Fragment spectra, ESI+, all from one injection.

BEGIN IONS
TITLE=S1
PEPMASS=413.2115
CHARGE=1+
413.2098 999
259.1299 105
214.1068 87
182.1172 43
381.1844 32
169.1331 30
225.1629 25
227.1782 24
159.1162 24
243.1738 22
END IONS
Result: [M+Na]+ of C15H30N6O6, probably Hexa(methoxymethyl)melamine, COCN(COC)c1nc(N(COC)COC)nc(N(COC)COC)n1. Another ion of the same compound would help confirm this. Elutes at 263 s.
Assigned peaks: m/z 169.1331 C9H17N2O+; m/z 182.1172 C10H16NO2+; m/z 214.1068 C10H16NO4+ loss of C5H14N5NaO2; m/z 381.1844 C14H26N6NaO5+ loss of CH4O; m/z 413.2098 C15H30N6NaO6+ (precursor)

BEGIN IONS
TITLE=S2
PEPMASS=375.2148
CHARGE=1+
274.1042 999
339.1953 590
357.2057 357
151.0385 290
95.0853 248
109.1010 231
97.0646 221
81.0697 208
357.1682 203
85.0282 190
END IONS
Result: Ion formula probably C22H31O5+. Elutes at 260 s.
Assigned peaks: m/z 81.0697 C6H9+; m/z 85.0282 C4H5O2+; m/z 95.0853 C7H11+; m/z 97.0646 C6H9O+; m/z 109.1010 C8H13+; m/z 151.0385 C8H7O3+; m/z 339.1953 C22H27O3+ loss of 2 H2O; m/z 357.2057 C22H29O4+ loss of H2O

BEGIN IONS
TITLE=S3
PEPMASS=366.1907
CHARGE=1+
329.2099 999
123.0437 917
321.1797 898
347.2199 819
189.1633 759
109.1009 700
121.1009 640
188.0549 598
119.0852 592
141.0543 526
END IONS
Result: C19H28NO6+; most likely C19H27NO6 as [M+H]+. No structure assigned. A better scan would help confirm this. Elutes at 266 s.
Assigned peaks: m/z 109.1009 C8H13+; m/z 119.0852 C9H11+; m/z 121.1009 C9H13+; m/z 123.0437 C7H7O2+; m/z 141.0543 C7H9O3+; m/z 188.0549 C7H10NO5+ loss of C12H18O; m/z 189.1633 C14H21+ loss of C5H7NO6

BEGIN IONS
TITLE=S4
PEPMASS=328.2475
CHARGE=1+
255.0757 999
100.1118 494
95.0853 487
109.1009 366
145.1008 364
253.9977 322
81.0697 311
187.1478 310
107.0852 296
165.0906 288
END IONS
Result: Ion formula probably C18H34NO4+. Elutes at 263 s.
Assigned peaks: m/z 81.0697 C6H9+; m/z 95.0853 C7H11+; m/z 107.0852 C8H11+; m/z 109.1009 C8H13+; m/z 145.1008 C11H13+ loss of C7H21NO4; m/z 165.0906 C10H13O2+ loss of C8H21NO2

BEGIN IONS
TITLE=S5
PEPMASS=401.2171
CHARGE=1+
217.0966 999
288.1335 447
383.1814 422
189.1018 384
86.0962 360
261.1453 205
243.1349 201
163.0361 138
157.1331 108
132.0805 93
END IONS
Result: [M+H]+ of C21H28N4O4; a weak lead is CC(C)CC1NC(=O)C(C)NC(=O)CNC(=O)C(=Cc2ccccc2)N(C)C1=O or something close to it. Elutes at 259 s.
Assigned peaks: m/z 86.0962 C5H12N+; m/z 132.0805 C9H10N+; m/z 157.1331 C8H17N2O+; m/z 189.1018 C11H13N2O+; m/z 217.0966 C12H13N2O2+ loss of C9H16N2O2; m/z 288.1335 C15H18N3O3+ loss of C6H11NO
Ranked candidates for C21H28N4O4 [M+H]+: CC(C)CC1NC(=O)C(C)NC(=O)CNC(=O)C(=Cc2ccccc2)N(C)C1=O 0.22; CCC(C)C1NC(=O)C(C)NC(=O)CNC(=O)C(=Cc2ccccc2)N(C)C1=O (in silico) 0.03; other 0.75

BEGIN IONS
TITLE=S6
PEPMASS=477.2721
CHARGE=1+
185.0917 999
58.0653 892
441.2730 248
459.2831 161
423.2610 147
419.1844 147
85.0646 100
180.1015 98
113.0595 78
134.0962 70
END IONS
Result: Fragments with one fitting formula: 134.0962 C9H12N+, 113.0595 C6H9O2+, 85.0646 C5H9O+, 58.0653 C3H8N+. No formula scored well. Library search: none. Elutes at 262 s.

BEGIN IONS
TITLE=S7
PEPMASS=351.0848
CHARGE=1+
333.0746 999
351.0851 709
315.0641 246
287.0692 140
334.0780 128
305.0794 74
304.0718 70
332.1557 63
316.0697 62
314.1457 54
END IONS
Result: C20H15O6+; most likely C20H14O6 as [M+H]+. No structure assigned. Elutes at 252 s.
Assigned peaks: m/z 287.0692 C19H11O3+ loss of CH2O2 + H2O; m/z 305.0794 C19H13O4+ loss of CH2O2; m/z 315.0641 C20H11O4+ loss of 2 H2O; m/z 333.0746 C20H13O5+ loss of H2O; m/z 351.0851 C20H15O6+ (precursor)
Ranked candidates for C20H14O6 [M+H]+: Stemphyltoxin II, O=C1CCC2(O)c3c(ccc(O)c31)-c1ccc(O)c3c1C2C1OC1C3=O 0.10; O=C1C=Cc2c3c4c(c(O)ccc4c4ccc(O)c1c24)C(O)C(O)C3O 0.09; Alteichin, O=C1CC(O)C2c3c(ccc(O)c31)-c1ccc(O)c3c1C2(O)C=CC3=O 0.04; other 0.77

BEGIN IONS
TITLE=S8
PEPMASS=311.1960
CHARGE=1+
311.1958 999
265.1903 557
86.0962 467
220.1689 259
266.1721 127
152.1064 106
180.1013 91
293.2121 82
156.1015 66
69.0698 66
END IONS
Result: Ion formula probably C16H27N2O4+. A better scan would help confirm this. Elutes at 265 s.
Assigned peaks: m/z 69.0698 C5H9+; m/z 86.0962 C5H12N+; m/z 152.1064 C9H14NO+ loss of C7H13NO3; m/z 156.1015 C8H14NO2+ loss of C8H13NO2; m/z 180.1013 C10H14NO2+ loss of C6H13NO2; m/z 220.1689 C14H22NO+ loss of C2H5NO3; m/z 265.1903 C15H25N2O2+ loss of CH2O2; m/z 311.1958 C16H27N2O4+ (precursor)

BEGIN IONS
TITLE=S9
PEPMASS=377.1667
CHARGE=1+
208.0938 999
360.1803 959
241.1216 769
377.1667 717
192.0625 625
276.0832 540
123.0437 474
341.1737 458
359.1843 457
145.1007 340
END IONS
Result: C17H26N2NaO6+; most likely C17H26N2O6 as [M+Na]+. No structure assigned. A better scan would help confirm this. Elutes at 255 s.
Assigned peaks: m/z 123.0437 C7H7O2+; m/z 145.1007 C11H13+; m/z 192.0625 C8H11NNaO3+ loss of C9H15NO3; m/z 208.0938 C9H15NNaO3+ loss of C8H11NO3; m/z 241.1216 C16H17O2+ loss of CH9N2NaO4; m/z 276.0832 C12H15NNaO5+ loss of C5H11NO; m/z 377.1667 C17H26N2NaO6+ (precursor)

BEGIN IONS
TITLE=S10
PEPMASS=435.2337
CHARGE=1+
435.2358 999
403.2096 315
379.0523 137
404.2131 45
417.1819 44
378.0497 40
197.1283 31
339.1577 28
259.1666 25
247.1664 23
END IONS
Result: The ion is C22H36NaO7+. A better scan would help confirm this. Elutes at 259 s.

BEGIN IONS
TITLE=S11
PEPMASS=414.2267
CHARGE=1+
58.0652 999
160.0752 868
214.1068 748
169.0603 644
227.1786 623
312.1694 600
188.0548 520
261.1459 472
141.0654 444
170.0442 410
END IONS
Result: Ion formula probably C24H32NO5+. A better scan would help confirm this. Elutes at 253 s.
Assigned peaks: m/z 58.0652 C3H8N+; m/z 160.0752 C10H10NO+; m/z 170.0442 C7H8NO4+; m/z 188.0548 C7H10NO5+; m/z 214.1068 C10H16NO4+; m/z 227.1786 C17H23+ loss of C7H9NO5

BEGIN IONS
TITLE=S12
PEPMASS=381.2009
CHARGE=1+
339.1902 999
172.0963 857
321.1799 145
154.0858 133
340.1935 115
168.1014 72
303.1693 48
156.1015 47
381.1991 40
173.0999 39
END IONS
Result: Ion formula probably C19H29N2O6+. Elutes at 264 s.
Assigned peaks: m/z 154.0858 C8H12NO2+; m/z 156.1015 C8H14NO2+; m/z 168.1014 C9H14NO2+; m/z 172.0963 C8H14NO3+; m/z 303.1693 C17H23N2O3+ loss of C2H6O3; m/z 321.1799 C17H25N2O4+ loss of C2H4O2; m/z 339.1902 C17H27N2O5+ loss of C2H2O; m/z 381.1991 C19H29N2O6+ (precursor)

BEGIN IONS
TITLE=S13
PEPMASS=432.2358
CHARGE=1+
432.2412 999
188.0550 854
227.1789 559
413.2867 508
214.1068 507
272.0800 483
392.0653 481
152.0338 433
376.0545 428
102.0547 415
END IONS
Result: Fragments with one fitting formula: 102.0547 C4H8NO2+. No formula scored well. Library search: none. Elutes at 263 s.

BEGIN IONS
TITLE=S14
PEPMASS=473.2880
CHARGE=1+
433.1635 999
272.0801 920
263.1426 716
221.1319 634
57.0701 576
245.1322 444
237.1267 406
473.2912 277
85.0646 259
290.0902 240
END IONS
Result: C28H41O6+; most likely C28H40O6 as [M+H]+. No structure assigned. Elutes at 264 s.
Assigned peaks: m/z 57.0701 C4H9+; m/z 85.0646 C5H9O+; m/z 221.1319 C17H17+; m/z 237.1267 C17H17O+; m/z 245.1322 C19H17+; m/z 473.2912 C28H41O6+ (precursor)

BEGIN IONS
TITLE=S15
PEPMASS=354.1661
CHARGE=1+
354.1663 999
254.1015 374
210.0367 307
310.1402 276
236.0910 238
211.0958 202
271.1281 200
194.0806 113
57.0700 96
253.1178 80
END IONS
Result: C19H25NNaO4+; most likely C19H25NO4 as [M+Na]+. No structure assigned. Elutes at 253 s.

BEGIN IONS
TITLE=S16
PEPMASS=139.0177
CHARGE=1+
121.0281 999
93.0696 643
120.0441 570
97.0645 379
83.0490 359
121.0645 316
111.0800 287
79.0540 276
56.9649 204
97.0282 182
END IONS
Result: Reads as calcium adduct ion (CaC4H7N2O+). A better scan would help confirm this. Elutes at 266 s.

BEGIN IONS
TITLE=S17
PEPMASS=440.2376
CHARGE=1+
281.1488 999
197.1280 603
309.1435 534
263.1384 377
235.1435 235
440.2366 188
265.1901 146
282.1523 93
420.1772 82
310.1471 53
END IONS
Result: Formula candidates: C21H34N3O7+ (80% of fragment height). The first would be C21H33N3O7 as [M+H]+. If C21H34N3O7+: assigned ions: 309.1435 C15H21N2O5+, 281.1488 C14H21N2O4+, 265.1901 C15H25N2O2+, 263.1384 C14H19N2O3+, 235.1435 C13H19N2O2+, 197.1280 C10H17N2O2+. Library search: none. Elutes at 252 s.

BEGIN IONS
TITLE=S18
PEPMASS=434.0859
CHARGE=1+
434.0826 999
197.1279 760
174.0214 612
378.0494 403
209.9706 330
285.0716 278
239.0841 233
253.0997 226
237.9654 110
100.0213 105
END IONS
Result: No formula scored well. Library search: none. Elutes at 255 s.

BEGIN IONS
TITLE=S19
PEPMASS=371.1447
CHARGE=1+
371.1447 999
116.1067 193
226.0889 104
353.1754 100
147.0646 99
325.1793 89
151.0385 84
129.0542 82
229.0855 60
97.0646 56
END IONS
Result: Fragments with one fitting formula: 147.0646 C6H11O4+, 129.0542 C6H9O3+, 116.1067 C6H14NO+, 97.0646 C6H9O+. No formula scored well. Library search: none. Elutes at 254 s.

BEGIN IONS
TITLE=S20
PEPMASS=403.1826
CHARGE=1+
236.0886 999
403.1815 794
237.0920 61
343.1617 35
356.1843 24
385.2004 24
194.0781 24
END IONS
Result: Ion formula probably C19H28N2NaO6+. Another ion of the same compound would help confirm this. Elutes at 264 s.
Assigned peaks: m/z 236.0886 C10H15NNaO4+ loss of C9H13NO2; m/z 403.1815 C19H28N2NaO6+ (precursor)

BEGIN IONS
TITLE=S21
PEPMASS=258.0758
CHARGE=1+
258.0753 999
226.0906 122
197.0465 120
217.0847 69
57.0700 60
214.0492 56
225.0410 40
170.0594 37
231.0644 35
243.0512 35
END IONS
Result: C14H12NO4+; most likely C14H11NO4 as [M+H]+. No structure assigned. Elutes at 257 s.

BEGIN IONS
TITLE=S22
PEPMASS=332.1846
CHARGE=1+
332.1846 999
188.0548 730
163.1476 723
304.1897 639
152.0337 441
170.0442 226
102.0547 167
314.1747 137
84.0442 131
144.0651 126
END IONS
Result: The ion is C19H26NO4+. Elutes at 254 s.
Assigned peaks: m/z 84.0442 C4H6NO+; m/z 102.0547 C4H8NO2+; m/z 144.0651 C6H10NO3+ loss of C13H16O; m/z 152.0337 C7H6NO3+ loss of C12H20O; m/z 163.1476 C12H19+ loss of C7H7NO4; m/z 170.0442 C7H8NO4+ loss of C12H18; m/z 304.1897 C18H26NO3+ loss of CO; m/z 314.1747 C19H24NO3+ loss of H2O; m/z 332.1846 C19H26NO4+ (precursor)

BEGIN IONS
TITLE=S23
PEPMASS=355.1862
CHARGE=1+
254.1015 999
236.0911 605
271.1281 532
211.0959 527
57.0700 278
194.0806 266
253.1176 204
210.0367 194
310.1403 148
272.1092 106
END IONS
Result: Ion formula probably C17H27N2O6+. Elutes at 255 s.
Assigned peaks: m/z 57.0700 C4H9+; m/z 194.0806 C10H12NO3+ loss of C7H15NO3; m/z 211.0959 C11H15O4+ loss of C6H12N2O2; m/z 236.0911 C12H14NO4+ loss of C5H13NO2; m/z 253.1176 C12H17N2O4+ loss of C5H10O2; m/z 254.1015 C12H16NO5+ loss of C5H11NO; m/z 271.1281 C12H19N2O5+ loss of C5H8O; m/z 310.1403 C16H22O6+•

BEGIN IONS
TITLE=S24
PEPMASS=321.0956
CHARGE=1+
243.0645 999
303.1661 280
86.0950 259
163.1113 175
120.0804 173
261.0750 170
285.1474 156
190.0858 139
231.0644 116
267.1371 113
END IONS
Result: Losses from the precursor: C2H4O2 to 261.0750. Fragments with one fitting formula: 163.1113 C11H15O+, 120.0804 C8H10N+. Often a marker: 120.0804 (phenylalanine immonium); isomers are possible. No formula scored well. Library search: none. Elutes at 256 s.

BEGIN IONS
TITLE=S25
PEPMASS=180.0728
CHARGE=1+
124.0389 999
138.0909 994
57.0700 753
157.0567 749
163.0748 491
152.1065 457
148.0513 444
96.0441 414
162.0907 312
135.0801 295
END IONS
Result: Fragments with one fitting formula: 96.0441 C5H6NO+, 57.0700 C4H9+. No formula scored well. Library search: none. Elutes at 251 s.

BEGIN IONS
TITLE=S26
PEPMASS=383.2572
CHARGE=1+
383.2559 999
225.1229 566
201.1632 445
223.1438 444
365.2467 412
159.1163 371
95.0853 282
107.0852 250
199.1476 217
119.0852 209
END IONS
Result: Losses from the precursor: H2O to 365.2467. Fragments with one fitting formula: 159.1163 C12H15+, 119.0852 C9H11+, 107.0852 C8H11+, 95.0853 C7H11+. No formula scored well. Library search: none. Elutes at 254 s.

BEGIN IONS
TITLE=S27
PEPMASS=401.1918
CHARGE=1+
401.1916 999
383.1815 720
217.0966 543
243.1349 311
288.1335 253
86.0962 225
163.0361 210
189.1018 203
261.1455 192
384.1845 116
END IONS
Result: Losses from the precursor: H2O to 383.1815. Fragments with one fitting formula: 86.0962 C5H12N+. Often a marker: 86.0962 (leucine or isoleucine immonium); isomers are possible. No formula scored well. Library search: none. Elutes at 259 s.

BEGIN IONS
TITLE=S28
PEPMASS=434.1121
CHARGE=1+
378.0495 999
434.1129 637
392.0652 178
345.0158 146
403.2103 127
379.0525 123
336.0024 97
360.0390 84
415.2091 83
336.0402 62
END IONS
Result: Losses from the precursor: C3H6 to 392.0652, C4H8 to 378.0495. No formula scored well. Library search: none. Elutes at 264 s.

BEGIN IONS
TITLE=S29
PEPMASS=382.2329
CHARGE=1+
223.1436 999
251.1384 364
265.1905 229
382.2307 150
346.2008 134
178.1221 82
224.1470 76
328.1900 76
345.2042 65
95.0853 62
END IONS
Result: Fragments with one fitting formula: 95.0853 C7H11+. Formula candidates: C19H32N3O5+ (82% of fragment height). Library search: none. Elutes at 258 s.

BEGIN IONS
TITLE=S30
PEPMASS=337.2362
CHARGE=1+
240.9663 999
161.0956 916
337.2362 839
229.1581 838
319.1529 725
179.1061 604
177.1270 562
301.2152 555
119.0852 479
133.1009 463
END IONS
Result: C20H33O4+; most likely C20H32O4 as [M+H]+. No structure assigned. Elutes at 260 s.
Assigned peaks: m/z 119.0852 C9H11+; m/z 133.1009 C10H13+; m/z 161.0956 C11H13O+ loss of C9H20O3; m/z 177.1270 C12H17O+ loss of C8H16O3; m/z 179.1061 C11H15O2+ loss of C9H18O2; m/z 301.2152 C20H29O2+ loss of 2 H2O; m/z 337.2362 C20H33O4+ (precursor)

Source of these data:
Organism: Alternaria
Acquired on: Q Exactive
Time: 3 weeks
Extract: ethyl acetate
Method: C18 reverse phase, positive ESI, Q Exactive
Material: fungal culture extract
Project: Chemical and Genetic Fungal Diversity
Accession: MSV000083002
